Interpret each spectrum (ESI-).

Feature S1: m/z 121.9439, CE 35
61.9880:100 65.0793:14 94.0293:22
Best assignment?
Reads as inorganic or metal-containing ion. This scan alone may not settle the call. The spectrum may be mixed. RT = 7.7 min

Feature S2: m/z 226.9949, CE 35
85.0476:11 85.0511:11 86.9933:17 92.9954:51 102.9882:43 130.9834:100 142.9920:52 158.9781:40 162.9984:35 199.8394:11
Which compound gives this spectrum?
Ion formula probably C5H2F7O2-. This spectrum alone may not be enough to confirm it. Much of the strong signal is not assigned to this ion. The spectrum may be mixed. RT = 8.1 min

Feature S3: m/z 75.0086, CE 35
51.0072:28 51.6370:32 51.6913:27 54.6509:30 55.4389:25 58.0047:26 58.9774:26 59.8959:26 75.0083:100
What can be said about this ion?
Ion formula probably C2H3O3-. This scan alone may not settle the call. Much of the strong signal is not assigned to this ion. RT = 8.1 min

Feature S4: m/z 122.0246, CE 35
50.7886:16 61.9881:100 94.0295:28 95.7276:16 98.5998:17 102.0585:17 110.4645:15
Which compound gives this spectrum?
Ion formula probably C6H4NO2-. This scan alone may not settle the call. Much of the strong signal is not assigned to this ion. RT = 7.8 min

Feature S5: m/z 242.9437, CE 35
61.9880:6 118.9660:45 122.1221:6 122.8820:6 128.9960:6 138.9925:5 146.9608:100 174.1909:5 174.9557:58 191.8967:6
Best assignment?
Reads as inorganic or metal-containing ion. This scan alone may not settle the call. RT = 7.7 min

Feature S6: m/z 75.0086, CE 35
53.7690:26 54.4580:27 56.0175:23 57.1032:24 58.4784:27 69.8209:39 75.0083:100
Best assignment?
Ion formula probably C2H3O3-. May be an in-source fragment. Much of the strong signal is not assigned to this ion. RT = 7.9 min

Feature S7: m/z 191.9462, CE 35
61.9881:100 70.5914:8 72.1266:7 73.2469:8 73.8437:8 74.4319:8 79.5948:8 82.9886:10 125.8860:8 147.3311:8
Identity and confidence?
Reads as inorganic or metal-containing ion. This scan alone may not settle the call. RT = 8.1 min

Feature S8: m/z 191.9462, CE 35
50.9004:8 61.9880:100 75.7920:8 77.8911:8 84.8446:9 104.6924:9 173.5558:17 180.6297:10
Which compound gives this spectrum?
Reads as inorganic or metal-containing ion. This scan alone may not settle the call. RT = 7.8 min

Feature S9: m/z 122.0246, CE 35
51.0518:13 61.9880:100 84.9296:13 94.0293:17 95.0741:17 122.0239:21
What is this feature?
Ion formula probably C6H4NO2-. This scan alone may not settle the call. Much of the strong signal is not assigned to this ion. RT = 8.0 min

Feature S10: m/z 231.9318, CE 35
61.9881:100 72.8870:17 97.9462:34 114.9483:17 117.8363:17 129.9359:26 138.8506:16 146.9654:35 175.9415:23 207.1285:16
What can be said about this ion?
Reads as inorganic or metal-containing ion. RT = 8.0 min

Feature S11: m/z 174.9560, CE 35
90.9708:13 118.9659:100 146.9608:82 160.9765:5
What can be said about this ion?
Likely calcium adduct ion: CaC3H3O6-. RT = 8.0 min

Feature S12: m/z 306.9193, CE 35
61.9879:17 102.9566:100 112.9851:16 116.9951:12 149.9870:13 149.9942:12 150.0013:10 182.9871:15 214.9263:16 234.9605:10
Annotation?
Reads as inorganic or metal-containing ion. RT = 8.1 min

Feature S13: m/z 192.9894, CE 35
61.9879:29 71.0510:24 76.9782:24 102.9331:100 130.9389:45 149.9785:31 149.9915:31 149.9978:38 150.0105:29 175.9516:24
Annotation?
Reads as inorganic or metal-containing ion. RT = 8.0 min

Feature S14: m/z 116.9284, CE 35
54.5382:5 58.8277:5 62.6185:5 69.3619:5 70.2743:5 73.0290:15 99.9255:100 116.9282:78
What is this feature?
Reads as inorganic or metal-containing ion. This scan alone may not settle the call. RT = 7.9 min

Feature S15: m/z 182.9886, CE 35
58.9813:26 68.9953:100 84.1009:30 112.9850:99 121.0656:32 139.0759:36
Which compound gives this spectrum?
[M-H]- of C3H2F6O2; best candidate, uncertain: 1,1,1,3,3,3-hexafluoropropane-2,2-diol, OC(O)(C(F)(F)F)C(F)(F)F. RT = 7.9 min.
Ranked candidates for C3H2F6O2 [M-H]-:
- 0.51 1,1,1,3,3,3-hexafluoropropane-2,2-diol, OC(O)(C(F)(F)F)C(F)(F)F
- 0.08 1,1,2,3,3,3-hexafluoropropane-1,2-diol, OC(F)(F)C(O)(F)C(F)(F)F
- 0.41 none of these
Fragment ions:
- 112.9850 C2F3O2- loss of CHF3
- 68.9953 CF3-

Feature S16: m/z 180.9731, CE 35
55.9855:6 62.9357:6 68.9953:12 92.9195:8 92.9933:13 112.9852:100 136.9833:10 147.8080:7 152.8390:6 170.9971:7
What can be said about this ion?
[M-H+HCOONa]- of C2HF3O2, probably Trifluoroacetic acid, O=C(O)C(F)(F)F. This ion alone may not settle the call. RT = 8.0 min.
Fragment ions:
- 136.9833 C2HF3NaO2- loss of CO2
- 112.9852 C2F3O2- loss of CHNaO2
- 68.9953 CF3-

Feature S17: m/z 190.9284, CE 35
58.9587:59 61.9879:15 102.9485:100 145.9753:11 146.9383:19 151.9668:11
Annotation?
Reads as inorganic or metal-containing ion. RT = 7.9 min

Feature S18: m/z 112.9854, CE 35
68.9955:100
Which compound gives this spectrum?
Ion formula C2F3O2-; adduct and structure open. Class: Carboxylic acids and derivatives. May be an in-source fragment. RT = 7.7 min.
Fragment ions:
- 68.9955 CF3- loss of CO2

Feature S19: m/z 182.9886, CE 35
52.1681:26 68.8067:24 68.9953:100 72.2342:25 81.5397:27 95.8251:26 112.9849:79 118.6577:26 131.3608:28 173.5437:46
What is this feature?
Ion formula C3HF6O2-; adduct and structure open. This scan alone may not settle the call. Much of the strong signal is not assigned to this ion. RT = 7.8 min

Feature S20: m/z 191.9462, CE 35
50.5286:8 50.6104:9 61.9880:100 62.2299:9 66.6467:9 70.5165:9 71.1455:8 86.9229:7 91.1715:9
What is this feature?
Reads as inorganic or metal-containing ion. This scan alone may not settle the call. RT = 7.7 min

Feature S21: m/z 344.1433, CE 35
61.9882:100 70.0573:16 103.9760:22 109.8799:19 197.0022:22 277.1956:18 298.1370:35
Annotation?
Ion formula C16H23O8-; adduct and structure open. What was isolated is the M+1 isotope of that ion. RT = 8.2 min

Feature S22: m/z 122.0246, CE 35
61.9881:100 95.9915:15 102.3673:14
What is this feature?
Ion formula probably C6H4NO2-. This scan alone may not settle the call. Much of the strong signal is not assigned to this ion. RT = 7.9 min

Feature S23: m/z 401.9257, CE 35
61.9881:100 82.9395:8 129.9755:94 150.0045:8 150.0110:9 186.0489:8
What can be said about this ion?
Likely salt cluster ion: C5H5NO13Na5-. RT = 8.1 min

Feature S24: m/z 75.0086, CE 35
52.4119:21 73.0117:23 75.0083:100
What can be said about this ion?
Ion formula C2H3O3-; adduct and structure open. May be an in-source fragment. RT = 7.8 min

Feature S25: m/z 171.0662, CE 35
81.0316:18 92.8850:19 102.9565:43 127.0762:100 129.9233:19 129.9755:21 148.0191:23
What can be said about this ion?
Likely formula C8H12O4 ([M-H]-, ion C8H11O4-). Much of the strong signal is not assigned to this ion. RT = 7.9 min

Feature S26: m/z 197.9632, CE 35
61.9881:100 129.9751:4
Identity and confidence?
Candidate ion formulas, none certain: C3H5NO5PS-, score 0.19. RT = 8.0 min

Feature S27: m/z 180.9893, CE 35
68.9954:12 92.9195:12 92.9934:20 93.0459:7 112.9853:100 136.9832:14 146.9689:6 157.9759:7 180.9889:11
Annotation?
Reads as inorganic or metal-containing ion. The spectrum may be mixed. RT = 7.7 min

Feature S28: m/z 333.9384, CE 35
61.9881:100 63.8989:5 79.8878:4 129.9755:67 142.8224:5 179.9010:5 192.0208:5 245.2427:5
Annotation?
Likely salt cluster ion: C4NO7F6Na2-. This scan alone may not settle the call. RT = 7.9 min

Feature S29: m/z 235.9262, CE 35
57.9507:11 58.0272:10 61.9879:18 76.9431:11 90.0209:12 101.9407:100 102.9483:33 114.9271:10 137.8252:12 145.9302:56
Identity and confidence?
Reads as inorganic or metal-containing ion. RT = 8.1 min

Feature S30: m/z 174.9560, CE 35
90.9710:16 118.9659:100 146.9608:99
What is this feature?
Likely calcium adduct ion: CaC3H3O6-. RT = 8.1 min

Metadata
Organism or sample type: Vibrio cholerae
MS platform: Thermo Fusion Orbitrap
Study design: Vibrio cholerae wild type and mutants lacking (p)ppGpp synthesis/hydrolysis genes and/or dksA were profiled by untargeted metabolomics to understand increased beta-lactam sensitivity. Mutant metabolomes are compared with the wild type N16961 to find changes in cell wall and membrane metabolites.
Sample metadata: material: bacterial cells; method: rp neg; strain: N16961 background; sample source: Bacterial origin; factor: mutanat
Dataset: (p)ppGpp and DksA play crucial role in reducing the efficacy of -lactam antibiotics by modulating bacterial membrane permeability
